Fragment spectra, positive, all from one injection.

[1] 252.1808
41.0415  0.04 | 45.0362  0.29 | 46.0676  0.05 | 55.0569  0.05 | 57.0717  0.11 | 73.0294  1.00 <C3H5O2+> | 83.0870  0.04 | 89.0599  0.38 <C4H9O2+> | 101.0946  0.09 | 133.0861  0.12 <C6H13O3+> | 145.1200  0.05 | 151.0959  0.10 <C6H15O4+> | 207.1592  0.14 <C10H23O4+>
Call: Tentatively 2-[2-(2-butoxyethoxy)ethoxy]ethyl formate, CCCCOCCOCCOCCOC=O or a related isomer (C11H22O5, [M+NH4]+). Eluted at 4.2 min.
Structure candidates for C11H22O5 [M+NH4]+, most likely first: 0.42 2-[2-(2-butoxyethoxy)ethoxy]ethyl formate, CCCCOCCOCCOCCOC=O; 0.58 not listed

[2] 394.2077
43.0182  0.04 <C2H3O+> | 56.9637  0.03 | 59.0523  0.20 | 69.0346  0.58 <C4H5O+> | 83.0529  0.07 | 84.9609  0.26 | 87.0451  0.25 <C4H7O2+> | 101.0599  1.00 <C5H9O2+> | 119.0715  0.26 | 127.8898  0.12 | 147.0410  0.15 | 155.0679  0.52 | 173.0827  0.16 <C11H11NO+•> | 187.0971  0.72 <C9H15O4+> | 359.2047  0.15
Call: Likely formula C17H28O9 ([M+NH4]+, ion C17H32NO9+). A better scan would help confirm this. Eluted at 4.2 min.
Structure candidates for C17H28O9 [M+NH4]+, most likely first: 0.15 COC(=O)CC(C)OC(=O)CC(C)OC(=O)CC(C)OC(=O)CC(C)O (in silico); 0.85 not listed

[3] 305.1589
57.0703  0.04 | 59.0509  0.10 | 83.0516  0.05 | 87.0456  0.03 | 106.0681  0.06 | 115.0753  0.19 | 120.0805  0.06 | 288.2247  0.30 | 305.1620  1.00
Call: Small ions: 120.0805 C8H10N+, 57.0703 C4H9+. Often a marker: 120.0805 (phenylalanine immonium); isomers are possible. No formula scored well. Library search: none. Eluted at 4.2 min.

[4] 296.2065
45.0364  0.49 | 46.0693  0.05 | 55.0552  0.07 <C4H7+> | 57.0721  0.18 | 73.0299  1.00 | 80.0531  0.04 | 83.0852  0.04 | 84.9598  0.08 | 89.0607  0.94 <C4H9O2+> | 101.0946  0.22 | 107.0721  0.06 | 117.0516  0.05 | 133.0857  0.27 <C6H13O3+> | 145.1229  0.25 <C8H17O2+> | 149.0240  0.11 | 177.1219  0.04 | 189.1460  0.07 | 195.1227  0.31 <C8H19O5+> | 207.1560  0.08 | 251.1842  0.70 <C12H27O5+>
Call: Likely formula C13H26O6 ([M+NH4]+, ion C13H30NO6+). Eluted at 4.2 min.
Structure candidates for C13H26O6 [M+NH4]+, most likely first: 0.22 CCCCOCCOCCOCCOCCOC=O (in silico); 0.78 not listed

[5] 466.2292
69.0344  1.00 <C4H5O+> | 79.0515  0.04 | 81.0698  0.09 <C6H9+> | 87.0436  0.35 <C4H7O2+> | 105.0597  0.05 | 115.0470  0.05 | 137.1310  0.19 | 151.0387  0.06 <C8H7O3+> | 155.0692  0.83 <C8H11O3+> | 173.0803  0.36 <C8H13O4+> | 191.0906  0.07 <C8H15O5+> | 219.1166  0.07 <C17H15+> | 223.0600  0.05 <C11H11O5+> | 241.1017  0.11 <C19H13+> | 241.1116  0.11 <C15H15NO2+•> | 249.0517  0.04 | 259.1176  0.46 <C12H19O6+> | 277.1292  0.28 <C12H21O7+> | 345.1528  0.42 <C16H25O8+> | 363.1513  0.09 | 363.1727  0.50 | 389.1251  0.14 | 431.1866  0.05 | 449.2003  0.20 <C20H33O11+>
Call: [M+NH4]+ of C20H32O11; best candidate, uncertain: CC(O)CC(=O)OC(C)CC(=O)OC(C)CC(=O)OC(C)CC(=O)OC(C)CC(=O)O. Eluted at 4.2 min.
Structure candidates for C20H32O11 [M+NH4]+, most likely first: 0.63 CC(O)CC(=O)OC(C)CC(=O)OC(C)CC(=O)OC(C)CC(=O)OC(C)CC(=O)O; 0.37 not listed

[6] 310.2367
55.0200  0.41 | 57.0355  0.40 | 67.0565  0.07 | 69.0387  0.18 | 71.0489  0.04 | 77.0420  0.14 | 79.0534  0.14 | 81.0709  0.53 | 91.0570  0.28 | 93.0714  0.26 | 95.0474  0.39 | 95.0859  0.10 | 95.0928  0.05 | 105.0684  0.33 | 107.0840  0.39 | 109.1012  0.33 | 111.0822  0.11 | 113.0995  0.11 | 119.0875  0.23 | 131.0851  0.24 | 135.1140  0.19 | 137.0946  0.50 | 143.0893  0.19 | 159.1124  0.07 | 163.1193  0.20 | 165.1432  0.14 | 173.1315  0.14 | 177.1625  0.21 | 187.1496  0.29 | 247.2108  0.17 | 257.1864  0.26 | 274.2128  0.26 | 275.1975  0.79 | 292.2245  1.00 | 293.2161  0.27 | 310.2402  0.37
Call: Ion formula C18H32NO3+; adduct and structure open. A better scan would help confirm this. Eluted at 4.2 min.

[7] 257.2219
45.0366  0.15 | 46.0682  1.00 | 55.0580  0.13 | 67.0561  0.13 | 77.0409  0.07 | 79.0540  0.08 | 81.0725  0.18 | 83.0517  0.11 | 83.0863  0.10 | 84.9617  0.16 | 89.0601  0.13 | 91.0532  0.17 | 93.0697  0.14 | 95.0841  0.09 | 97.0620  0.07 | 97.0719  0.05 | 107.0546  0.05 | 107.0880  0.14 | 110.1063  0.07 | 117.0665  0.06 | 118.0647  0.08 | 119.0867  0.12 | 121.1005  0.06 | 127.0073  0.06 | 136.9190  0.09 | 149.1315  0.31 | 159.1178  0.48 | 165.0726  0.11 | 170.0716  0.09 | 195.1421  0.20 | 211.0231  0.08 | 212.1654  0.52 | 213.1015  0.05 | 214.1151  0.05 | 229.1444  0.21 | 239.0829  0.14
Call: Tentative composition C14H29N2O2+. This spectrum alone may not be enough to confirm it. Eluted at 4.3 min.

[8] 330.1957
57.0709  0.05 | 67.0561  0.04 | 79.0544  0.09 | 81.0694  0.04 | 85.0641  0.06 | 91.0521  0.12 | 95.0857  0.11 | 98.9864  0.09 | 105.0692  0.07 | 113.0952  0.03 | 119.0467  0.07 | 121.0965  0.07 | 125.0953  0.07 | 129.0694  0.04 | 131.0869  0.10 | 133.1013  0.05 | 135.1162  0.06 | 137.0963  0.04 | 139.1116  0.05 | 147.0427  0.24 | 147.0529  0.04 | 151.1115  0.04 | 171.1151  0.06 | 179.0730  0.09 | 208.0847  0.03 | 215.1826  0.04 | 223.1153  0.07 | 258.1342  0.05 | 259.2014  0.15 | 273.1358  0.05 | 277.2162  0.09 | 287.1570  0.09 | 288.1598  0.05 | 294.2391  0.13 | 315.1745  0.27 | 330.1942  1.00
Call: Small ions: 133.1013 C10H13+, 129.0694 C10H9+, 121.0965 C4H13N2O2+, 95.0857 C7H11+, 81.0694 C6H9+, 79.0544 C6H7+, 57.0709 C4H9+. No formula scored well. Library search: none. Eluted at 4.3 min.

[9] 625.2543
121.0633  0.04 | 201.0573  0.14 | 265.0800  0.10 | 265.1049  0.06 <C9H17N2O7+> | 272.1271  0.05 <C16H18NO3+> | 293.0838  0.45 <C21H11NO+•> | 295.1113  0.06 <C22H15O+> | 296.1126  0.07 <C14H18NO6+> | 299.1382  0.03 | 307.0973  0.29 <C19H15O4+> | 310.0748  0.15 | 325.1071  0.98 <C19H17O5+> | 351.0860  0.70 <C20H15O6+> | 462.1948  0.40 | 625.2570  1.00 <C36H37N2O8+ precursor>
Call: Likely Grossamide or its isomer, COc1cc(C2Oc3c(OC)cc(C=CC(=O)NCCc4ccc(O)cc4)cc3C2C(=O)NCCc2ccc(O)cc2)ccc1O or a close isomer (C36H36N2O8, [M+H]+). Eluted at 4.3 min.
Structure candidates for C36H36N2O8 [M+H]+, most likely first: 0.35 Grossamide or its isomer, COc1cc(C2Oc3c(OC)cc(C=CC(=O)NCCc4ccc(O)cc4)cc3C2C(=O)NCCc2ccc(O)cc2)ccc1O; 0.05 COc1cc(C=C(C(=O)NCCc2ccc(O)cc2)C(=Cc2ccc(O)c(OC)c2)C(=O)NCCc2ccc(O)cc2)ccc1O; 0.03 COc1cc(O)cc(C2Oc3c(OC)cc(C=CC(=O)NCCc4ccc(O)cc4)cc3C2C(=O)NCCc2ccc(O)cc2)c1; 0.57 not listed

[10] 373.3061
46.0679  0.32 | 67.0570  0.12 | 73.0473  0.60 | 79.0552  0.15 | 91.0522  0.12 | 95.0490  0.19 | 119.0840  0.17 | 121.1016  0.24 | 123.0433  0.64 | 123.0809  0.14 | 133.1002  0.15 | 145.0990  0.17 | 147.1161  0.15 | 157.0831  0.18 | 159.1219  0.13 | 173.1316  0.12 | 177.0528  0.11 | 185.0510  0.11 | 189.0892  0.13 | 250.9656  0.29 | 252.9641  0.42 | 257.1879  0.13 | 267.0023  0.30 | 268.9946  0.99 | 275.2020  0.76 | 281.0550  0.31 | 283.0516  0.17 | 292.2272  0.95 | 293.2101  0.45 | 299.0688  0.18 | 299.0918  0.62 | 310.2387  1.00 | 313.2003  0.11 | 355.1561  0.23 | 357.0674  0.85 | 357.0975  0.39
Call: Small ions: 121.1016 C9H13+, 79.0552 C6H7+. No formula scored well. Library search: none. Eluted at 4.3 min.

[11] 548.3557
110.0705  0.09 <C5H8N3+> | 138.0669  0.02 <C6H8N3O+> | 164.1148  0.08 | 166.0609  0.03 <C7H8N3O2+> | 185.1671  0.02 | 192.1157  0.03 <C12H16O2+•> | 199.1421  0.02 | 209.1384  0.06 | 213.1584  0.03 | 220.1075  0.02 <C11H14N3O2+> | 237.1316  0.11 <C6H17N6O4+> | 253.1564  0.01 <C13H21N2O3+> | 254.1591  0.01 | 265.1292  0.03 <C12H17N4O3+> | 267.2086  0.03 <C15H27N2O2+> | 277.2114  0.02 <C13H29N2O4+> | 291.1802  0.02 | 302.1064  0.02 | 305.1977  0.02 <C16H25N4O2+> | 312.2386  0.01 <C15H30N5O2+> | 318.1954  0.04 <C18H26N2O3+•> | 332.2055  0.05 <C12H26N7O4+> | 336.1993  0.10 <C11H26N7O5+> | 364.1998  0.04 | 378.2125  0.04 <C18H28N5O4+> | 407.2622  0.02 <C19H33N7O3+•> | 421.2890  0.04 | 430.2807  0.01 <C23H36N5O3+> | 431.2370  0.02 | 435.2571  0.02 <C20H33N7O4+•> | 435.2756  0.05 <C26H35N4O2+> | 449.2874  0.12 <C22H37N6O4+> | 520.3572  0.07 <C26H46N7O4+> | 520.3782  0.02 | 531.2444  0.02 | 548.3545  1.00 <C27H46N7O5+ precursor>
Call: Likely formula C27H45N7O5 ([M+H]+, ion C27H46N7O5+). A better scan would help confirm this. Eluted at 4.4 min.

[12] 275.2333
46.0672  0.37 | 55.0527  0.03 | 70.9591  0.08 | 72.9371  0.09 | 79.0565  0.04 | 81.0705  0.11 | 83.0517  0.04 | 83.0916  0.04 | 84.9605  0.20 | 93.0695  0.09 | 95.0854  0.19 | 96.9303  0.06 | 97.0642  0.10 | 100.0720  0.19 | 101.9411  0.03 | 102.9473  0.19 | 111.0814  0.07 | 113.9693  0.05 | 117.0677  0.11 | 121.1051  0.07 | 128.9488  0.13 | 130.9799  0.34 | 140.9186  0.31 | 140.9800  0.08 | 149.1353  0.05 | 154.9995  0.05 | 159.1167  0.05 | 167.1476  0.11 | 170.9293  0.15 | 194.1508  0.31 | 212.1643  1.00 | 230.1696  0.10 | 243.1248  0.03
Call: Small ions: 95.0854 C7H11+, 81.0705 C6H9+. No formula scored well. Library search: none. Eluted at 4.4 min.

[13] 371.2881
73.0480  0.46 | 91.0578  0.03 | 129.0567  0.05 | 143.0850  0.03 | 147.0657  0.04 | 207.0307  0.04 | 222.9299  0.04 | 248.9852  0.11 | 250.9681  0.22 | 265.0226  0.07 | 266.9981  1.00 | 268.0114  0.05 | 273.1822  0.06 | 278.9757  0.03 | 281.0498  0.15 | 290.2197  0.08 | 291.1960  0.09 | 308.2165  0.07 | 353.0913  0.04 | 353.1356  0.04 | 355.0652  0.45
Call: Reads as siloxane background ion. Eluted at 4.4 min.

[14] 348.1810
57.0341  0.04 <C3H5O+> | 77.0425  0.10 | 79.0565  0.05 | 80.0517  0.13 | 81.0716  0.21 | 83.0471  0.08 | 84.9593  0.16 | 85.0653  0.05 <C5H9O+> | 86.0988  0.11 | 91.0561  0.39 | 93.0702  0.04 <C7H9+> | 95.0882  0.16 | 105.0690  0.40 <C8H9+> | 107.0491  0.87 <C7H7O+> | 109.0995  0.15 | 117.0672  0.13 | 121.0631  0.10 | 123.0809  0.10 <C8H11O+> | 133.0639  1.00 <C9H9O+> | 133.0995  0.13 | 135.0805  0.10 <C9H11O+> | 163.0746  0.89 <C10H11O2+> | 170.1143  0.11 | 174.9938  0.04 | 176.9913  0.12 | 179.1408  0.08 | 181.0842  0.59 | 207.0683  0.08 | 207.1069  0.08 | 230.8911  0.09 | 250.1160  0.05 | 270.1352  0.36 <C13H20NO5+> | 271.1285  0.05 | 277.2119  0.51 | 294.2446  0.05 | 331.1925  0.05
Call: Likely formula C19H25NO5 ([M+H]+, ion C19H26NO5+). Eluted at 4.5 min.
Structure candidates, most likely first: 0.14 OCC(O)COc1ccc(Cc2ccc(OCC3CO3)cc2)cc1 as [M+NH4]+; 0.12 Farinosone C, CC(C=CC(=O)NC(CO)Cc1ccc(O)cc1)=CC(C)CC(=O)O as [M+H]+; 0.74 not listed

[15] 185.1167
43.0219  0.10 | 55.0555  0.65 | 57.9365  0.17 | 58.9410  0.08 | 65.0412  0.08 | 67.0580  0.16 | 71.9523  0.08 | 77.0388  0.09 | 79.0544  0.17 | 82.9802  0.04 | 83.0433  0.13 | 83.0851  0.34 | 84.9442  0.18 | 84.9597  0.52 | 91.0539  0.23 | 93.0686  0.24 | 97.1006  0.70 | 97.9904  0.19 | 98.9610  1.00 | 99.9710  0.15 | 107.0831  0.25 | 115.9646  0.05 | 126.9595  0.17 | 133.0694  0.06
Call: Likely formula C10H16O3 ([M+H]+, ion C10H17O3+). Much of the strong signal is not assigned to this ion. Eluted at 4.5 min.

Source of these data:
Instrument: TripleTOF 5600
Study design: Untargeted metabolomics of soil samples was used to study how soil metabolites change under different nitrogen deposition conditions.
Method: positive mode, TripleTOF 5600
Run type: pooled QC
Project: Nitrogen deposition soil samples
Keywords: untargeted soil metabolomics
